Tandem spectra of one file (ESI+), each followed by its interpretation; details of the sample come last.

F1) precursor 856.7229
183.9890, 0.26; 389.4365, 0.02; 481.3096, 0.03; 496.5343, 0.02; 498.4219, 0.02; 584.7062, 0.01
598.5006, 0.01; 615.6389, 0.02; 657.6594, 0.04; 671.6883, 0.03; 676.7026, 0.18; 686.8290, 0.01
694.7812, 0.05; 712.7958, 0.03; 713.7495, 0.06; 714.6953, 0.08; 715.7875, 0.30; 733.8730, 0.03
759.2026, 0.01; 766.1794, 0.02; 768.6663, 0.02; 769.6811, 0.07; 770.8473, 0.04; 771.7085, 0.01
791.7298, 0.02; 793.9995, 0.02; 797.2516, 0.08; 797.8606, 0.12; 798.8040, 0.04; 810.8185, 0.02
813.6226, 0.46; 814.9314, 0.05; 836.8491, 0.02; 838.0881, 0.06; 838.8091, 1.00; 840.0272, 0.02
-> Best ion formula, uncertain: C50H98NO9+. A better scan would help confirm this. Some main peaks are unassigned, so the spectrum may be mixed. RT = 64.5 min

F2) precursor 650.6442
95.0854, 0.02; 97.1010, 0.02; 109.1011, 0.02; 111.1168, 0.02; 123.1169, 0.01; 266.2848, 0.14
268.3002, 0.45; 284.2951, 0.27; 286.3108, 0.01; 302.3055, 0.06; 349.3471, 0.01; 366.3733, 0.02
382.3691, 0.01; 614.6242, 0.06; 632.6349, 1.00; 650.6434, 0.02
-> Tentatively the lipid Cer 42:1;O2 (C42H83NO3, [M+H]+). Confidence 0.66. RT = 64.5 min.
Peak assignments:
- 266.2848: C18H36N+
- 268.3002: C18H38N+
- 284.2951: C18H38NO+
- 302.3055: C18H40NO2+
- 614.6242: C42H80NO+ loss of 2 H2O
- 632.6349: C42H82NO2+ loss of H2O
- 650.6434: C42H84NO3+ (precursor)

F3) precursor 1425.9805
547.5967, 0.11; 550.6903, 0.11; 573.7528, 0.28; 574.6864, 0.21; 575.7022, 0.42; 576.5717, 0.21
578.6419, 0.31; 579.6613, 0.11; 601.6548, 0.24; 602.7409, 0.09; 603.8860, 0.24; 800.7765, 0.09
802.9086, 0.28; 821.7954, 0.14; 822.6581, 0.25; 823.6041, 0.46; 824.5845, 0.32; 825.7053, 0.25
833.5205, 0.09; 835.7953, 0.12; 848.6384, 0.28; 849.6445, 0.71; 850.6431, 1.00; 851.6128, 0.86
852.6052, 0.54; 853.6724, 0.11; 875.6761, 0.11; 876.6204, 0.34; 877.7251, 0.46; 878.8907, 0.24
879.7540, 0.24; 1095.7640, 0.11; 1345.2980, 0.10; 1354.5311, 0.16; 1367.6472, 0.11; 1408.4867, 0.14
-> Best ion formula, uncertain: C79H143O17P2+. This ion alone may not settle the call. Some main peaks are unassigned, so the spectrum may be mixed. RT = 65.1 min

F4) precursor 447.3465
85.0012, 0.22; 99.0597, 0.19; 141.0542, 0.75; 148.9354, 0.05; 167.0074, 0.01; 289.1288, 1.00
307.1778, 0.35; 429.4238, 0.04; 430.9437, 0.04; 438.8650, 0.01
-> Best ion formula, uncertain: C28H47O4+. A better scan would help confirm this. Some main peaks are unassigned, so the spectrum may be mixed. RT = 64.7 min

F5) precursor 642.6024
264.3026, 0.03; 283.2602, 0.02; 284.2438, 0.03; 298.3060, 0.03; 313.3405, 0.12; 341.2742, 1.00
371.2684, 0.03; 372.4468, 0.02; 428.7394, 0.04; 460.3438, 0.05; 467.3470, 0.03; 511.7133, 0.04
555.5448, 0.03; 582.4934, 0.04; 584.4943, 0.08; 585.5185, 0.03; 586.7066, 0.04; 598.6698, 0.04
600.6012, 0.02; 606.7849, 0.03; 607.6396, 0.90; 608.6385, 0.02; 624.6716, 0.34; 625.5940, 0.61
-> Best ion formula, uncertain: C39H80NO5+. RT = 65.2 min

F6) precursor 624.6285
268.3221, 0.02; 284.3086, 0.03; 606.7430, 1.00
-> Ion formula C40H82NO3+; adduct and structure open. A better scan would help confirm this. Some main peaks are unassigned, so the spectrum may be mixed. RT = 64.6 min

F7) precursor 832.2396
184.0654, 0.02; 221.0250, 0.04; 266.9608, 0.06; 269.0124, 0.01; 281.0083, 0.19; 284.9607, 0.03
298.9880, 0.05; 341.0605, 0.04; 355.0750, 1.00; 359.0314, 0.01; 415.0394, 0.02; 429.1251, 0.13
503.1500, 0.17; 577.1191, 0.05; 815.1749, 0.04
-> Reads as siloxane background ion. A better scan would help confirm this. Confidence 0.93. RT = 65.2 min

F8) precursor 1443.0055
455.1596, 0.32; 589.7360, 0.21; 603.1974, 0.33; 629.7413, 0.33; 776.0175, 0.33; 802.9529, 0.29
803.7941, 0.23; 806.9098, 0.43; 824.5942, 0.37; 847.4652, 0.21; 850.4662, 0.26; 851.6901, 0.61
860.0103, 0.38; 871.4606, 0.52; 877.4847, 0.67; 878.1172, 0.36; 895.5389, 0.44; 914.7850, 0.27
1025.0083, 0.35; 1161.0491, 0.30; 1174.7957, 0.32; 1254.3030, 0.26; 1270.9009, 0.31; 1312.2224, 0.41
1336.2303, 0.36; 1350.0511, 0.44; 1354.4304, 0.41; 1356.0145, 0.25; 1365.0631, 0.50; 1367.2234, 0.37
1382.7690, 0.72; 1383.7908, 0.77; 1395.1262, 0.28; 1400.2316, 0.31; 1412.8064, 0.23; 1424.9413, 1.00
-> Best ion formula, uncertain: C79H146NO17P2+. Some main peaks are unassigned, so the spectrum may be mixed. RT = 65.0 min

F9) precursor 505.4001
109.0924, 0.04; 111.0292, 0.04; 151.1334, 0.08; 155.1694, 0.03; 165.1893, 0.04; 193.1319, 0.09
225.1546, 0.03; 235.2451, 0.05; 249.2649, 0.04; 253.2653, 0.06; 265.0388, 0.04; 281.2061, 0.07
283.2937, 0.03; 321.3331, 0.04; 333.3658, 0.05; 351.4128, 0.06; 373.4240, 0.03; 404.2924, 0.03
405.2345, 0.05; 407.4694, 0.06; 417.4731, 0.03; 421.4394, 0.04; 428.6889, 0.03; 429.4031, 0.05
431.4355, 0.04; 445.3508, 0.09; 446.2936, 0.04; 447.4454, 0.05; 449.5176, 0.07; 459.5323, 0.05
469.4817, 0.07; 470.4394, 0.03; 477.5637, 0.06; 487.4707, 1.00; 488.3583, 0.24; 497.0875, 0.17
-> Best ion formula, uncertain: C30H53N2O4+. A better scan would help confirm this. RT = 64.7 min

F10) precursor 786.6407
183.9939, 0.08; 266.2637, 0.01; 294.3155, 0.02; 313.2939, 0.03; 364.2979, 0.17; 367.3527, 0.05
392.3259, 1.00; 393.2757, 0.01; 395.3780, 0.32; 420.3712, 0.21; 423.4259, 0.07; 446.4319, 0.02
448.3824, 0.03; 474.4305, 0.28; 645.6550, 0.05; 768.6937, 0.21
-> Ion formula C45H89NO7P+; adduct and structure open. A better scan would help confirm this. RT = 65.1 min

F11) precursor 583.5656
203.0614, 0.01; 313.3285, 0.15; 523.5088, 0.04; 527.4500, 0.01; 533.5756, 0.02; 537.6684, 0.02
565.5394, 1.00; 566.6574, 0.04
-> Best ion formula, uncertain: C37H75O4+. A better scan would help confirm this. Some main peaks are unassigned, so the spectrum may be mixed. RT = 65.3 min

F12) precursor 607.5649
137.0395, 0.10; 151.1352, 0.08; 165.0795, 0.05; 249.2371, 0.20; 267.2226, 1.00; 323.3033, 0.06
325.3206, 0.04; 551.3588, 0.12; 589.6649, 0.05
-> Ion formula C39H75O4+; adduct and structure open. A better scan would help confirm this. RT = 65.2 min

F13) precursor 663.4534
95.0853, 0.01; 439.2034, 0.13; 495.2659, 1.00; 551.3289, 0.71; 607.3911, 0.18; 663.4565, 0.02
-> [M+H]+ of C42H63O4P; probably Tris(2,4-di-tert-butylphenyl)phosphate, CC(C)(C)c1ccc(OP(=O)(Oc2ccc(C(C)(C)C)cc2C(C)(C)C)Oc2ccc(C(C)(C)C)cc2C(C)(C)C)c(C(C)(C)C)c1 or a near isomer. Likely class: Organic phosphoric acids and derivatives. Confidence 0.75. RT = 64.9 min.
Peak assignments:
- 439.2034: C26H32O4P+
- 495.2659: C30H40O4P+
- 551.3289: C34H48O4P+
- 607.3911: C38H56O4P+ loss of C4H8
- 663.4565: C42H64O4P+ (precursor)
Ranked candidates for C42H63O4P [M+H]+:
- Tris(2,4-di-tert-butylphenyl)phosphate, CC(C)(C)c1ccc(OP(=O)(Oc2ccc(C(C)(C)C)cc2C(C)(C)C)Oc2ccc(C(C)(C)C)cc2C(C)(C)C)c(C(C)(C)C)c1, p=0.40
- tris(3,5-ditert-butylphenyl) phosphate, CC(C)(C)c1cc(OP(=O)(Oc2cc(C(C)(C)C)cc(C(C)(C)C)c2)Oc2cc(C(C)(C)C)cc(C(C)(C)C)c2)cc(C(C)(C)C)c1, p=0.04
- none of these, p=0.56

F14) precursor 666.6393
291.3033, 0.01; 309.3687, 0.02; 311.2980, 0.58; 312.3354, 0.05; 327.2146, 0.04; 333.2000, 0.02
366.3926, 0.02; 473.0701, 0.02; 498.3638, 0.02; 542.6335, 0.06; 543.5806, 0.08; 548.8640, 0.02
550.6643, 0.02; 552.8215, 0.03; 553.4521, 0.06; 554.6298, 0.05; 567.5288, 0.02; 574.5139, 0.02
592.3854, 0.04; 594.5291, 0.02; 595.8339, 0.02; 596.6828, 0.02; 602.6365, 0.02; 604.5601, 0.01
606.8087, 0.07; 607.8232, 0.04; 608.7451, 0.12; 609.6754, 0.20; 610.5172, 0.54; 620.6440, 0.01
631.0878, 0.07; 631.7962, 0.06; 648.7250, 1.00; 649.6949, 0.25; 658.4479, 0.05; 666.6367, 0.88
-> Best ion formula, uncertain: C42H84NO4+. A better scan would help confirm this. Some main peaks are unassigned, so the spectrum may be mixed. RT = 64.7 min

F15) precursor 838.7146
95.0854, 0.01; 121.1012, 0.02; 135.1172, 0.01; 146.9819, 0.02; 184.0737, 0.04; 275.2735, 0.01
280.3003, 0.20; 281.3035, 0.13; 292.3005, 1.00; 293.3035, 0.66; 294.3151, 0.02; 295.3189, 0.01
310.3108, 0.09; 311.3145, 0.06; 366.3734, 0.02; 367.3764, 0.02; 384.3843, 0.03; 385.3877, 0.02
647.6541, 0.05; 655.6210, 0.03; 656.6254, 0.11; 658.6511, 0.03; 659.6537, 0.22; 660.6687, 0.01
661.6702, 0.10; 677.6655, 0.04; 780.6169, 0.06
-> Tentatively the lipid HexCer 44:2;O2 (C50H95NO8, [M+H]+). Confidence 0.58. RT = 64.5 min.
Peak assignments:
- 280.3003: C19H38N+
- 292.3005: C20H38N+
- 310.3108: C20H40NO+
- 656.6254: C48H80+•

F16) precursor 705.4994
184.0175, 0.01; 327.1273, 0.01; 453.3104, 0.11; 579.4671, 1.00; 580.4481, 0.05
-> Best ion formula, uncertain: C45H70O4P+. A better scan would help confirm this. Confidence 0.71. RT = 64.8 min.
Ranked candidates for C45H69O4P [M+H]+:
- tris(4-nonylphenyl) phosphate, CCCCCCCCCc1ccc(OP(=O)(Oc2ccc(CCCCCCCCC)cc2)Oc2ccc(CCCCCCCCC)cc2)cc1, p=0.05
- tris(2-nonylphenyl) phosphate, CCCCCCCCCc1ccccc1OP(=O)(Oc1ccccc1CCCCCCCCC)Oc1ccccc1CCCCCCCCC, p=0.05
- none of these, p=0.90

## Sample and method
Organism: Homo sapiens
MS platform: LTQ Orbitrap Velos
Preparation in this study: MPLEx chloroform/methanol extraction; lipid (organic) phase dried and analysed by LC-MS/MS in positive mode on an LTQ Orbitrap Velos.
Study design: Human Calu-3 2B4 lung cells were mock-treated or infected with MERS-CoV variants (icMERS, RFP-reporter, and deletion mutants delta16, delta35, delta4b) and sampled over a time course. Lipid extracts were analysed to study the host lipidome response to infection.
Run details: method: lipidomics, positive mode; time: 0 hours; treatment: MERS-CoV delta16 mutant infection; material: Calu-3 2B4 cells
Dataset: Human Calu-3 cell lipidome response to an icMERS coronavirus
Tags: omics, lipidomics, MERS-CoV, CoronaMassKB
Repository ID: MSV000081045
